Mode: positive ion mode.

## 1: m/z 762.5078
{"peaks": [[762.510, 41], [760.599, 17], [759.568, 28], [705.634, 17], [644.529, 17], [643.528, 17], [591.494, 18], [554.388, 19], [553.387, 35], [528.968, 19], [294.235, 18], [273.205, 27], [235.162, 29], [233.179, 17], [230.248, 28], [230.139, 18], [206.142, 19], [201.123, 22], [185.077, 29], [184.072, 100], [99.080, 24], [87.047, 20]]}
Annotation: Tentative composition C43H73NO8P+. RT = 11.0 min.
Peak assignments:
762.510 precursor
643.528 C41H71O5+ (loss of C2H2NO3P)
273.205 C15H29O4+
230.248 C14H32NO+
230.139 C11H20NO4+
184.072 C5H15NO4P+
99.080 C6H11O+

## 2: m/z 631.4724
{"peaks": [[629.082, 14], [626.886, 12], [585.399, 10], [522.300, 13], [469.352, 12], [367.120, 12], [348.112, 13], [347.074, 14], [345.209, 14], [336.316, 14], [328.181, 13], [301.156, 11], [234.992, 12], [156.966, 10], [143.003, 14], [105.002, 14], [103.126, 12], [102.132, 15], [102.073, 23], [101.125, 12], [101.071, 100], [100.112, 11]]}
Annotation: Fragments with one fitting formula: 101.071 C4H9N2O+, 100.112 C6H14N+. RT = 10.9 min

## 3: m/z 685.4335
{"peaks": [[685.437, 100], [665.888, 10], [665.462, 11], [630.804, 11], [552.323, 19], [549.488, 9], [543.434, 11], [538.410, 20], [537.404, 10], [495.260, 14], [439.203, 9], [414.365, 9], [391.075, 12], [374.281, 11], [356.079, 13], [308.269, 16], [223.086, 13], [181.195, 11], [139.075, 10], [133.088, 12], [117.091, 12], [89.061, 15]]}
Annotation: Tentative composition C42H63NaO4P+. This ion alone may not settle the call. RT = 12.8 min

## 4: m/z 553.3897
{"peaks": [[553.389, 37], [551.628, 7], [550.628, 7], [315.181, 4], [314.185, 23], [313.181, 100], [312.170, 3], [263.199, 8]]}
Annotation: Likely formula C30H58O5S ([M+Na]+, ion C30H58NaO5S+). RT = 10.9 min.
Chance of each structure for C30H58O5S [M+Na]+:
Didodecyl 3,3'-sulphinylbispropionate, CCCCCCCCCCCCOC(=O)CC[S+]([O-])CCC(=O)OCCCCCCCCCCCC (0.37)
not listed (0.63)
Peak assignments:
553.389 precursor
313.181 C15H30NaO3S+

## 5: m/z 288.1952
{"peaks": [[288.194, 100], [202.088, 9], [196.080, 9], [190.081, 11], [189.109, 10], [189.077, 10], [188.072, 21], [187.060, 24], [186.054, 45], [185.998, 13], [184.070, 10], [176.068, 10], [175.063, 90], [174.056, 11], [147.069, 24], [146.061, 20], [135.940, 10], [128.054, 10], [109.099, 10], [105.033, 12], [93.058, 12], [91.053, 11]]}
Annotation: Tentative composition C18H26NO2+. RT = 12.6 min

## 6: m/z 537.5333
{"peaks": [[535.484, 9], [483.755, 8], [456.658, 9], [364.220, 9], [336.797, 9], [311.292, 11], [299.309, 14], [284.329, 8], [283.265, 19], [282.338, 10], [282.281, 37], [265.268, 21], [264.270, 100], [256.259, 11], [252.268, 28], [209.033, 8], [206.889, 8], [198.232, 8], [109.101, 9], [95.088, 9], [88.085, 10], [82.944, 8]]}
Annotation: Tentative composition C34H69N2O2+. RT = 12.5 min.
Peak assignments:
311.292 C20H39O2+
284.329 C19H42N+
283.265 C18H35O2+
282.281 C18H36NO+
264.270 C18H34N+
252.268 C17H34N+
109.101 C8H13+

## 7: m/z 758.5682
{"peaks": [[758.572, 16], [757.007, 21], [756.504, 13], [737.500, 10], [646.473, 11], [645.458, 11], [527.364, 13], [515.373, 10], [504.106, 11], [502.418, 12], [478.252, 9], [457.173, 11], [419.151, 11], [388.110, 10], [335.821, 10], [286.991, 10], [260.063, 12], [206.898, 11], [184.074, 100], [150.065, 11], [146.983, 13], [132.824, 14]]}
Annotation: Likely formula C42H80NO8P ([M+H]+, ion C42H81NO8P+). RT = 12.3 min

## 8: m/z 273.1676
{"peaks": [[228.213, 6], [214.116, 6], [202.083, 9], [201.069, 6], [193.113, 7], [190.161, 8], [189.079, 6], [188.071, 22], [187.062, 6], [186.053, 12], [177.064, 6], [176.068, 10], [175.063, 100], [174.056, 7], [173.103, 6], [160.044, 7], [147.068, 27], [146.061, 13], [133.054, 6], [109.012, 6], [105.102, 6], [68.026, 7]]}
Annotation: Tentative composition C17H22NO2+. What was isolated is the M+1 isotope of that ion. RT = 12.2 min

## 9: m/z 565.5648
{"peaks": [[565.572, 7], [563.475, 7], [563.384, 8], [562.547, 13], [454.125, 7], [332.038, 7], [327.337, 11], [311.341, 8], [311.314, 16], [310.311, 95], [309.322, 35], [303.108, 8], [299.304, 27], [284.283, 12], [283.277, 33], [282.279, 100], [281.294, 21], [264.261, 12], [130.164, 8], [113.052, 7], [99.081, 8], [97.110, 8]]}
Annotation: Tentatively N-[2-(hexadecanoylamino)ethyl]octadecanamide, CCCCCCCCCCCCCCCCCC(=O)NCCNC(=O)CCCCCCCCCCCCCCC or a related isomer (C36H72N2O2, [M+H]+). This scan alone may not settle the call. RT = 10.8 min.
Chance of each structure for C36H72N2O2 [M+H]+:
N-[2-(hexadecanoylamino)ethyl]octadecanamide, CCCCCCCCCCCCCCCCCC(=O)NCCNC(=O)CCCCCCCCCCCCCCC (0.68)
not listed (0.32)
Peak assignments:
565.572 precursor
327.337 C20H43N2O+
311.341 C20H43N2+
310.311 C20H40NO+
299.304 C18H39N2O+
282.279 C18H36NO+
281.294 C18H37N2+
99.081 C6H11O+

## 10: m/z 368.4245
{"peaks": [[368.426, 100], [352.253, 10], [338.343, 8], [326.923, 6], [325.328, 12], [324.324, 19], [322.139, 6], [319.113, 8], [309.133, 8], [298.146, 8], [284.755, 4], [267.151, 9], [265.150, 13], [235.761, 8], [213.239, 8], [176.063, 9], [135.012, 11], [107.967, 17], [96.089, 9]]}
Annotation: Tentative composition C25H54N+. This scan alone may not settle the call. RT = 12.3 min

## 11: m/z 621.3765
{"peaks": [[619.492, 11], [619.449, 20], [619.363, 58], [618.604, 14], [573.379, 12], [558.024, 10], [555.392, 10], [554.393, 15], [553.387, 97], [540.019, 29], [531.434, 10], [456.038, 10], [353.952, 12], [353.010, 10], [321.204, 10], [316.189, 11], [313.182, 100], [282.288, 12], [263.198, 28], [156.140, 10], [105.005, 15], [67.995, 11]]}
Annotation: Not annotated. RT = 10.9 min

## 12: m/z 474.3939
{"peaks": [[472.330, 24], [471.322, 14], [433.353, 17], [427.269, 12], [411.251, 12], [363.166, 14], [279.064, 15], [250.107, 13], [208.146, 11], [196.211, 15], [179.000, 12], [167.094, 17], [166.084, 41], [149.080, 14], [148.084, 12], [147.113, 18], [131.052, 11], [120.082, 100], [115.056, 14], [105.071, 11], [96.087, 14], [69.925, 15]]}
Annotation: Likely formula C30H51NO3 ([M+H]+, ion C30H52NO3+). Some main peaks are unassigned, so the spectrum may be mixed. RT = 10.4 min

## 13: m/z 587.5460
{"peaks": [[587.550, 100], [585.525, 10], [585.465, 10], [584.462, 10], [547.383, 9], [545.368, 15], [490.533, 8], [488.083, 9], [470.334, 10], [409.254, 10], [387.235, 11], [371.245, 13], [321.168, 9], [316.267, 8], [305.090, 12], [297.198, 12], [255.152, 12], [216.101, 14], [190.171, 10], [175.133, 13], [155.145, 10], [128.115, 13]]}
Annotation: Tentative composition C36H72N2NaO2+. This ion alone may not settle the call. RT = 10.8 min

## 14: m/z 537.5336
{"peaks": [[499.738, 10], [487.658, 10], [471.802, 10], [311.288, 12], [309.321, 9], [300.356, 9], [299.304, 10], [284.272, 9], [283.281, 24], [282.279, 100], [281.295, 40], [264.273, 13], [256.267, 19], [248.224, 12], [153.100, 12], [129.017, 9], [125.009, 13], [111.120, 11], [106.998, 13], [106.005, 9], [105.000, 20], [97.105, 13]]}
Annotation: Tentative composition C34H69N2O2+. This scan alone may not settle the call. RT = 10.9 min

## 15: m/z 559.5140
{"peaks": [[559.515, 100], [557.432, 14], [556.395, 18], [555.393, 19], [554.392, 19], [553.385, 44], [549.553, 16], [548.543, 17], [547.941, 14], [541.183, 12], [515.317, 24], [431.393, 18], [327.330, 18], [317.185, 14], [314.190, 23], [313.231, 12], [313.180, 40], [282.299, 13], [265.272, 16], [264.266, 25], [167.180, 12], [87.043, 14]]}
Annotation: Tentative composition C34H68N2NaO2+. This ion alone may not settle the call. Some main peaks are unassigned, so the spectrum may be mixed. RT = 11.1 min

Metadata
Source given for the study: Homo sapiens
Instrument: maXis
Preparation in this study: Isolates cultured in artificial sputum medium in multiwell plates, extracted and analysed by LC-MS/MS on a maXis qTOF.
Study design: Cystic fibrosis bacterial and fungal isolates were grown in artificial sputum medium in plate format and profiled by LC-MS/MS. The design is a collection of isolates with blanks and mixed-culture controls, not a designed comparison.
Sample: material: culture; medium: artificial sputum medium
Title: CF Strains ASM Media
